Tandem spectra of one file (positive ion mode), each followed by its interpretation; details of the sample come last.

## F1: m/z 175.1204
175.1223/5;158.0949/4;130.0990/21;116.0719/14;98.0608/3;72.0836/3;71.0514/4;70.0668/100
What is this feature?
Ion formula probably C6H15N4O2+. A better scan would help confirm this. Much of the strong signal is not assigned to this ion. Eluted at 0.2 min.

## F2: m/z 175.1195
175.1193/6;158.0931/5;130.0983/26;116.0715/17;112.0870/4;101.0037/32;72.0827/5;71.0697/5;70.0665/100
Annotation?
[M+H]+ of C6H14N4O2, probably Arginine, NC(N)=NCCCC(N)C(=O)O. (p = 0.83). Eluted at 0.3 min.
Assigned peaks: 175.1193: precursor | 158.0931: C6H12N3O2+ (loss of NH3) | 130.0983: C5H12N3O+ (loss of CH3NO) | 116.0715: C5H10NO2+ (loss of CH5N3) | 70.0665: C4H8N+
Structure candidates for C6H14N4O2 [M+H]+, most likely first: Arginine, NC(N)=NCCCC(N)C(=O)O, p=0.83 | something else, p=0.17

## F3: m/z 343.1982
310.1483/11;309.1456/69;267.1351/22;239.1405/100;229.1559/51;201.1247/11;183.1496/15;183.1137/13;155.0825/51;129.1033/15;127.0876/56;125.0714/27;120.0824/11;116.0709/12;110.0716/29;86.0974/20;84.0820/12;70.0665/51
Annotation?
Ion C15H27N4O5+, likely [M+H]+ of C15H26N4O5; structure open. (p = 0.77). Eluted at 0.8 min.
Assigned peaks: 267.1351: C13H19N2O4+ (loss of C2H8N2O) | 239.1405: C12H19N2O3+ | 229.1559: C11H21N2O3+ | 201.1247: C9H17N2O3+ | 183.1496: C10H19N2O+ | 183.1137: C9H15N2O2+ | 155.0825: C7H11N2O2+ | 129.1033: C6H13N2O+ | 127.0876: C6H11N2O+ | 125.0714: C6H9N2O+ | 120.0824: C8H10N+ | 116.0709: C5H10NO2+ | 110.0716: C5H8N3+ | 86.0974: C5H12N+ | 84.0820: C5H10N+ | 70.0665: C4H8N+

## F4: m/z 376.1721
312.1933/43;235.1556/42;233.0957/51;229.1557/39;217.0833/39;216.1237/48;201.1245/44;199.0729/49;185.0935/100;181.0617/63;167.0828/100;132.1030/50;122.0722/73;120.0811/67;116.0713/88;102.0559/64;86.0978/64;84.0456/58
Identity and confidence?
Ion formula probably C15H26N3O8+. A better scan would help confirm this. (p = 0.72). Eluted at 0.8 min.
Assigned peaks: 235.1556: C11H23O5+ | 229.1557: C11H21N2O3+ | 217.0833: C8H13N2O5+ | 216.1237: C10H18NO4+ | 201.1245: C9H17N2O3+ | 199.0729: C8H11N2O4+ | 185.0935: C8H13N2O3+ | 181.0617: C8H9N2O3+ | 167.0828: C8H11N2O2+ | 132.1030: C6H14NO2+ | 122.0722: C6H8N3+ | 120.0811: C8H10N+ | 116.0713: C5H10NO2+ | 102.0559: C4H8NO2+ | 86.0978: C5H12N+ | 84.0456: C4H6NO+
Structure candidates for C15H25N3O8 [M+H]+, most likely first: Glu-Asp-Leu, CC(C)CC(NC(=O)C(CC(=O)O)NC(=O)C(N)CCC(=O)O)C(=O)O, p=0.12 | Glu-Asp-Ile, CCC(C)C(NC(=O)C(CC(=O)O)NC(=O)C(N)CCC(=O)O)C(=O)O, p=0.05 | something else, p=0.83

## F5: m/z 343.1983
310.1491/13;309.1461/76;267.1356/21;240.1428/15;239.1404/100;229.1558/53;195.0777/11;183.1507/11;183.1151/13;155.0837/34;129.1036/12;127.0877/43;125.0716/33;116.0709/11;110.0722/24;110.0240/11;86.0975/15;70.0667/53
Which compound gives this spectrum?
Ion C15H27N4O5+, likely [M+H]+ of C15H26N4O5; structure open. (p = 0.77). Eluted at 0.9 min.
Assigned peaks: 267.1356: C13H19N2O4+ (loss of C2H8N2O) | 239.1404: C12H19N2O3+ | 229.1558: C11H21N2O3+ | 195.0777: C9H11N2O3+ | 183.1507: C10H19N2O+ | 129.1036: C6H13N2O+ | 127.0877: C6H11N2O+ | 125.0716: C6H9N2O+ | 116.0709: C5H10NO2+ | 110.0722: C5H8N3+ | 110.0240: C5H4NO2+ | 86.0975: C5H12N+

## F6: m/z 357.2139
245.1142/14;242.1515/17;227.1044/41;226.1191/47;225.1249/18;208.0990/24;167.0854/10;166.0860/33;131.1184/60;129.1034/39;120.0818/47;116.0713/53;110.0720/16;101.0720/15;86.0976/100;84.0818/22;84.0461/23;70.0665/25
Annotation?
Tentatively Ile-Gln-Pro, CCC(C)C(N)C(=O)NC(CCC(N)=O)C(=O)N1CCCC1C(=O)O or a related isomer (C16H28N4O5, [M+H]+). (p = 0.51). Eluted at 0.9 min.
Assigned peaks: 245.1142: C10H17N2O5+ | 242.1515: C11H20N3O3+ | 227.1044: C10H15N2O4+ | 226.1191: C10H16N3O3+ | 225.1249: C11H17N2O3+ | 208.0990: C11H14NO3+ | 166.0860: C7H10N4O+• | 131.1184: C6H15N2O+ | 129.1034: C6H13N2O+ | 120.0818: C8H10N+ | 116.0713: C5H10NO2+ | 110.0720: C5H8N3+ | 101.0720: C4H9N2O+ | 86.0976: C5H12N+ | 84.0818: C5H10N+ | 70.0665: C4H8N+

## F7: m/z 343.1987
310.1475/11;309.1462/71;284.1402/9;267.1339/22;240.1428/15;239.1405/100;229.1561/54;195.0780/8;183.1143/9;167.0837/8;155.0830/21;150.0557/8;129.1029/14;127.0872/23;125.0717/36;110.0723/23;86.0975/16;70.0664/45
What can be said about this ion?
Ion C15H27N4O5+, likely [M+H]+ of C15H26N4O5; structure open. (p = 0.78). Eluted at 0.9 min.
Assigned peaks: 239.1405: C12H19N2O3+ | 229.1561: C11H21N2O3+ | 195.0780: C9H11N2O3+ | 183.1143: C9H15N2O2+ | 155.0830: C7H11N2O2+ | 150.0557: C8H8NO2+ | 129.1029: C6H13N2O+ | 127.0872: C6H11N2O+ | 125.0717: C6H9N2O+ | 110.0723: C5H8N3+ | 86.0975: C5H12N+ | 70.0664: C4H8N+

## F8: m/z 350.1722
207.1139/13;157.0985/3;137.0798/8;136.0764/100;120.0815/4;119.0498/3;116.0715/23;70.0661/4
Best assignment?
Tentatively Ala-Tyr-Pro, CC(N)C(=O)NC(Cc1ccc(O)cc1)C(=O)N1CCCC1C(=O)O or a related isomer (C17H23N3O5, [M+H]+). Class: Carboxylic acids and derivatives. (p = 0.52). Eluted at 0.9 min.
Assigned peaks: 207.1139: C11H15N2O2+ | 136.0764: C8H10NO+ | 116.0715: C5H10NO2+ | 70.0661: C4H8N+
Structure candidates for C17H23N3O5 [M+H]+, most likely first: Ala-Tyr-Pro, CC(N)C(=O)NC(Cc1ccc(O)cc1)C(=O)N1CCCC1C(=O)O, p=0.27 | Tyr-Ala-Pro, CC(NC(=O)C(N)Cc1ccc(O)cc1)C(=O)N1CCCC1C(=O)O, p=0.14 | something else, p=0.59

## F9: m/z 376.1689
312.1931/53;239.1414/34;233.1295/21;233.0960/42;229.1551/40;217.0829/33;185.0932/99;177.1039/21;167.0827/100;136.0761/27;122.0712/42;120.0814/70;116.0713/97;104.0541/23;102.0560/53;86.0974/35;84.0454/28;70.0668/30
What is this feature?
Small ions: 167.0827 C8H11N2O2+, 120.0814 C8H10N+, 116.0713 C5H10NO2+, 102.0560 C4H8NO2+, 86.0974 C5H12N+, 84.0454 C4H6NO+. Eluted at 0.9 min.

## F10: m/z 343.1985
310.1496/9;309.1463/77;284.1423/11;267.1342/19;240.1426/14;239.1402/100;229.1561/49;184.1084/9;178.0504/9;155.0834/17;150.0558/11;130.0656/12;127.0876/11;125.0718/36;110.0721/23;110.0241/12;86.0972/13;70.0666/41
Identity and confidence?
Ion C15H27N4O5+, likely [M+H]+ of C15H26N4O5; structure open. (p = 0.78). Eluted at 0.9 min.
Assigned peaks: 239.1402: C12H19N2O3+ | 229.1561: C11H21N2O3+ | 184.1084: C8H14N3O2+ | 178.0504: C9H8NO3+ | 155.0834: C7H11N2O2+ | 150.0558: C8H8NO2+ | 130.0656: C9H8N+ | 127.0876: C6H11N2O+ | 125.0718: C6H9N2O+ | 110.0721: C5H8N3+ | 110.0241: C5H4NO2+ | 86.0972: C5H12N+

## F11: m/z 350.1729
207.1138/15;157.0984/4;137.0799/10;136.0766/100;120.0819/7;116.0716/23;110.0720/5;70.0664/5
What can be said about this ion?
Tentatively Ala-Tyr-Pro, CC(N)C(=O)NC(Cc1ccc(O)cc1)C(=O)N1CCCC1C(=O)O or a related isomer (C17H23N3O5, [M+H]+). Class: Carboxylic acids and derivatives. (p = 0.52). Eluted at 1.0 min.
Assigned peaks: 207.1138: C11H15N2O2+ | 136.0766: C8H10NO+ | 120.0819: C8H10N+ | 116.0716: C5H10NO2+ | 110.0720: C5H8N3+ | 70.0664: C4H8N+
Structure candidates for C17H23N3O5 [M+H]+, most likely first: Ala-Tyr-Pro, CC(N)C(=O)NC(Cc1ccc(O)cc1)C(=O)N1CCCC1C(=O)O, p=0.27 | Tyr-Ala-Pro, CC(NC(=O)C(N)Cc1ccc(O)cc1)C(=O)N1CCCC1C(=O)O, p=0.14 | something else, p=0.59

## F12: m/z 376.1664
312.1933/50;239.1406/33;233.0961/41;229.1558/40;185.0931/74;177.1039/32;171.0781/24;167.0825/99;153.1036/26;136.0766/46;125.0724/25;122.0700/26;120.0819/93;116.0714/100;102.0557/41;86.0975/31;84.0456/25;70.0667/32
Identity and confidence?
Candidate ion formulas, none certain: C22H22N3O3+, score 0.49. Small ions: 167.0825 C8H11N2O2+, 153.1036 C8H13N2O+, 136.0766 C8H10NO+, 125.0724 C6H9N2O+, 120.0819 C8H10N+, 116.0714 C5H10NO2+, 102.0557 C4H8NO2+, 86.0975 C5H12N+, 84.0456 C4H6NO+. Eluted at 1.0 min.

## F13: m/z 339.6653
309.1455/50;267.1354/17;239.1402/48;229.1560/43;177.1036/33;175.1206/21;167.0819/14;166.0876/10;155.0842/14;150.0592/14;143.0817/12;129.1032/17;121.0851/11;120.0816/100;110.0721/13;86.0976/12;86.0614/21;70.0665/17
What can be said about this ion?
Small ions: 129.1032 C6H13N2O+, 120.0816 C8H10N+, 110.0721 C5H8N3+, 86.0976 C5H12N+. Eluted at 1.0 min.

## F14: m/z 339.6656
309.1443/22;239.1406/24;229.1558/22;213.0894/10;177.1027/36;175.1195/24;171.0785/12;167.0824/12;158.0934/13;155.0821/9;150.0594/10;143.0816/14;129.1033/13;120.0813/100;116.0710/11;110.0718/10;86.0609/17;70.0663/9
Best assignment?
Small ions: 129.1033 C6H13N2O+, 120.0813 C8H10N+, 116.0710 C5H10NO2+, 110.0718 C5H8N3+, 86.0609 C4H8NO+. Eluted at 1.0 min.

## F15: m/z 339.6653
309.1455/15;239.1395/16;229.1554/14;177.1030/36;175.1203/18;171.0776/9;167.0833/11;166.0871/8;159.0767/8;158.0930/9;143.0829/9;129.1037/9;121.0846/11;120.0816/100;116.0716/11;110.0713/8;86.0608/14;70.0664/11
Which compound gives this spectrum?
Small ions: 129.1037 C6H13N2O+, 120.0816 C8H10N+, 116.0716 C5H10NO2+, 110.0713 C5H8N3+, 86.0608 C4H8NO+. Eluted at 1.0 min.

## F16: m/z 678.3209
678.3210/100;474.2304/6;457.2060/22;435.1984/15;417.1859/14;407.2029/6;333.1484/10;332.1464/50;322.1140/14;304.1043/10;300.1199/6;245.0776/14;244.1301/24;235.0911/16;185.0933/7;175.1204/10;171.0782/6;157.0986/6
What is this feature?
Small ions: 157.0986 C7H13N2O2+. Eluted at 1.1 min.

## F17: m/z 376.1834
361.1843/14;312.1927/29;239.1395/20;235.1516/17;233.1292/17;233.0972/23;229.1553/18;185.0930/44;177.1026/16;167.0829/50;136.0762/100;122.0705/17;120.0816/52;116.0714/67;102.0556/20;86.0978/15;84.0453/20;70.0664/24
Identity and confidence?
Small ions: 167.0829 C8H11N2O2+, 120.0816 C8H10N+, 116.0714 C5H10NO2+, 102.0556 C4H8NO2+, 84.0453 C4H6NO+. Eluted at 1.1 min.

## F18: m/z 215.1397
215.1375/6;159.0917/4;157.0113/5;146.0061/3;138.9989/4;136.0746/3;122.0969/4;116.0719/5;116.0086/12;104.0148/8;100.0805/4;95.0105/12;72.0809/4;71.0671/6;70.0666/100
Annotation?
Ion C10H19N2O3+, likely [M+H]+ of C10H18N2O3; structure open. Eluted at 1.1 min.

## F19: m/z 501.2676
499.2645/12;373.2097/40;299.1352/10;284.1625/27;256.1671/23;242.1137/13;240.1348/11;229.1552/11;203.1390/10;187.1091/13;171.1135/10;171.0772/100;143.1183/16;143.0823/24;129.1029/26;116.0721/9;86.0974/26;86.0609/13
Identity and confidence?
Ion C21H37N6O8+, likely [M+H]+ of C21H36N6O8; structure open. (p = 0.89). Eluted at 1.1 min.
Assigned peaks: 373.2097: C16H29N4O6+ | 284.1625: C13H22N3O4+ | 256.1671: C12H22N3O3+ | 242.1137: C8H14N6O3+• | 240.1348: C11H18N3O3+ | 229.1552: C11H21N2O3+ | 187.1091: C8H15N2O3+ | 171.1135: C8H15N2O2+ | 171.0772: C7H11N2O3+ | 143.1183: C7H15N2O+ | 143.0823: C6H11N2O2+ | 129.1029: C6H13N2O+ | 116.0721: C5H10NO2+ | 86.0974: C5H12N+ | 86.0609: C4H8NO+
Structure candidates for C21H36N6O8 [M+H]+, most likely first: CCC(C)C(NC(=O)CNC(=O)C1CC(O)CN1C(=O)C(C)NC(=O)CN)C(=O)NC(C)C(=O)O (in silico), p=0.11 | something else, p=0.89

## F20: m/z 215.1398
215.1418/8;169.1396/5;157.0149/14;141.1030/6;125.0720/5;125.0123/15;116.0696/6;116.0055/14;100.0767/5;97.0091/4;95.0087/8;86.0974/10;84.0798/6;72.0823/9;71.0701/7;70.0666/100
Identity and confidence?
Ion C10H19N2O3+, likely [M+H]+ of C10H18N2O3; structure open. Eluted at 1.1 min.

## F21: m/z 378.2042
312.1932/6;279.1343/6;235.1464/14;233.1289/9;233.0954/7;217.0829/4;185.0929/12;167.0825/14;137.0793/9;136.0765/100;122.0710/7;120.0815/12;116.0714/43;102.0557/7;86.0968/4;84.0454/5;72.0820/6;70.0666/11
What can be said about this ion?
Tentatively Tyr-Val-Pro, CC(C)C(NC(=O)C(N)Cc1ccc(O)cc1)C(=O)N1CCCC1C(=O)O or a related isomer (C19H27N3O5, [M+H]+). Class: Carboxylic acids and derivatives. (p = 0.61). Eluted at 1.1 min.
Assigned peaks: 312.1932: C15H26N3O4+ (loss of C4H2O) | 235.1464: C13H19N2O2+ | 233.1289: C13H17N2O2+ | 217.0829: C8H13N2O5+ | 185.0929: C8H13N2O3+ | 167.0825: C8H11N2O2+ | 136.0765: C8H10NO+ | 120.0815: C8H10N+ | 116.0714: C5H10NO2+ | 102.0557: C4H8NO2+ | 86.0968: C5H12N+ | 84.0454: C4H6NO+ | 72.0820: C4H10N+
Structure candidates for C19H27N3O5 [M+H]+, most likely first: Tyr-Val-Pro, CC(C)C(NC(=O)C(N)Cc1ccc(O)cc1)C(=O)N1CCCC1C(=O)O, p=0.61 | Val-Tyr-Pro, CC(C)C(N)C(=O)NC(Cc1ccc(O)cc1)C(=O)N1CCCC1C(=O)O, p=0.14 | something else, p=0.25

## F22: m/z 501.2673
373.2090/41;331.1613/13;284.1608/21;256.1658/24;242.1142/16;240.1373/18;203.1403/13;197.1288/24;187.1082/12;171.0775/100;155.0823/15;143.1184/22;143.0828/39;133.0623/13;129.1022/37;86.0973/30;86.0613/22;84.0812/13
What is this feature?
Ion C21H37N6O8+, likely [M+H]+ of C21H36N6O8; structure open. (p = 0.73). Eluted at 1.1 min.
Assigned peaks: 373.2090: C16H29N4O6+ | 256.1658: C10H20N6O2+• | 242.1142: C10H16N3O4+ | 203.1403: C9H19N2O3+ | 197.1288: C10H17N2O2+ | 187.1082: C8H15N2O3+ | 171.0775: C7H11N2O3+ | 155.0823: C7H11N2O2+ | 143.1184: C7H15N2O+ | 143.0828: C6H11N2O2+ | 133.0623: C4H9N2O3+ | 129.1022: C6H13N2O+ | 86.0973: C5H12N+ | 86.0613: C4H8NO+ | 84.0812: C5H10N+

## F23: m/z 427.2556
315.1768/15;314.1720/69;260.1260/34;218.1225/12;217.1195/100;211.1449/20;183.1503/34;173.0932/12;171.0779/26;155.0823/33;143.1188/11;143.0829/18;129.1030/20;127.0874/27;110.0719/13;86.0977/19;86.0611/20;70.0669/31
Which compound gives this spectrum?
Ion C20H35N4O6+, likely [M+H]+ of C20H34N4O6; structure open. (p = 0.86). Eluted at 1.2 min.
Assigned peaks: 314.1720: C14H24N3O5+ | 260.1260: C10H18N3O5+ | 217.1195: C9H17N2O4+ | 211.1449: C11H19N2O2+ | 183.1503: C10H19N2O+ | 173.0932: C7H13N2O3+ | 171.0779: C7H11N2O3+ | 155.0823: C7H11N2O2+ | 143.1188: C7H15N2O+ | 143.0829: C6H11N2O2+ | 129.1030: C6H13N2O+ | 127.0874: C6H11N2O+ | 110.0719: C5H8N3+ | 86.0977: C5H12N+ | 86.0611: C4H8NO+
Structure candidates for C20H34N4O6 [M+H]+, most likely first: CCC(C)C(N)C(=O)N1CCCC1C(=O)N1CCCC1C(=O)NC(C(=O)O)C(C)O (in silico), p=0.09 | CC(C)CC(N)C(=O)N1CCCC1C(=O)N1CCCC1C(=O)NC(C(=O)O)C(C)O (in silico), p=0.07 | something else, p=0.84

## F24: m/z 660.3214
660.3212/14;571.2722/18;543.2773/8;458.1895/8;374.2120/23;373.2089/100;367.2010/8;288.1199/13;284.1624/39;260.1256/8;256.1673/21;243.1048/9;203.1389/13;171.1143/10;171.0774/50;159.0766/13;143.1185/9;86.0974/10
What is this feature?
Ion formula probably C27H46N7O12+. (p = 0.52). Eluted at 1.2 min.
Assigned peaks: 660.3212: precursor | 458.1895: C18H28N5O9+ | 288.1199: C11H18N3O6+ | 260.1256: C10H18N3O5+ | 256.1673: C12H22N3O3+ | 171.1143: C8H15N2O2+ | 171.0774: C7H11N2O3+ | 159.0766: C6H11N2O3+ | 143.1185: C7H15N2O+ | 86.0974: C5H12N+

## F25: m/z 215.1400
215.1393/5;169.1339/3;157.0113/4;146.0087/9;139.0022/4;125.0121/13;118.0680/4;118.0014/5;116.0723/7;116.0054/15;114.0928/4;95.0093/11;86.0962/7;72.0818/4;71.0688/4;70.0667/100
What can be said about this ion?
Ion C10H19N2O3+, likely [M+H]+ of C10H18N2O3; structure open. Much of the strong signal is not assigned to this ion. Eluted at 1.2 min.

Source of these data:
Organism: Bacteroides vulgatus
Acquired on: impact HD
Study design: Four human gut bacteria were grown anaerobically for 48 h in diluted BHI medium, some with a mix of reference chemical compounds added. Extracts were analysed by LC-MS/MS to find microbial biotransformation of the compounds. Uninoculated medium controls are included.
Treatment: reference chemical compound mix
Time: 48 h
Material: bacterial culture
Extract: methanol-water (1:1)
Strain: ATCC 8482
Setting: anaerobic
Medium: diluted BHI
Title: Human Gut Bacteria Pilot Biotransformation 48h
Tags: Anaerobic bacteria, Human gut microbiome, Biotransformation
